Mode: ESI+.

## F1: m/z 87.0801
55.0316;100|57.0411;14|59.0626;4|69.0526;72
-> Composition C5H11O+; not identified further. This scan alone may not settle the call. Much of the strong signal is not assigned to this ion. Eluted at 857 s.

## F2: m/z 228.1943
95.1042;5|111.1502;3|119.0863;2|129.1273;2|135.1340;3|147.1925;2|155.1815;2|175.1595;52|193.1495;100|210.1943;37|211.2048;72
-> Composition C13H26NO2+; not identified further. This scan alone may not settle the call. Much of the strong signal is not assigned to this ion. Eluted at 667 s.

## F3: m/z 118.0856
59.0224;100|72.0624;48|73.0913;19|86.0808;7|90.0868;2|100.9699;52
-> Tentative composition C5H12NO2+. Much of the strong signal is not assigned to this ion. Eluted at 114 s.

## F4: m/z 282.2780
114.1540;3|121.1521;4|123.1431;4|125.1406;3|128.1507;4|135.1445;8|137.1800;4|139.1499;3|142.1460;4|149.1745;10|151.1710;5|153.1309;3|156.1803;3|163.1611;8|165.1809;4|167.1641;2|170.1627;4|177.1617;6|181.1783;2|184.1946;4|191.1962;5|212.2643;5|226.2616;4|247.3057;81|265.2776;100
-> Tentative composition C18H36NO+. Eluted at 766 s.

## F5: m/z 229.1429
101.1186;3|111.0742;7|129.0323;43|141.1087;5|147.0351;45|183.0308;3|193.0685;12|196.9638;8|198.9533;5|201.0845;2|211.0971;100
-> Tentative composition C12H21O4+. This scan alone may not settle the call. Much of the strong signal is not assigned to this ion. Eluted at 973 s.

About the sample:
Organism or sample type: Homo sapiens
Instrument: LTQ Orbitrap Velos (Thermo Scientific)
Study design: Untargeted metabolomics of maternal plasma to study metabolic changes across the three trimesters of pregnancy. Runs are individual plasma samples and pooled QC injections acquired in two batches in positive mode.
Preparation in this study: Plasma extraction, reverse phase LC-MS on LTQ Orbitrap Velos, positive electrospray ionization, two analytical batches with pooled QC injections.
Material: maternal plasma
Title: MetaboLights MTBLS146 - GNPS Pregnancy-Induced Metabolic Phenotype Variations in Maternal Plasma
Keywords: Homo sapiens
Repository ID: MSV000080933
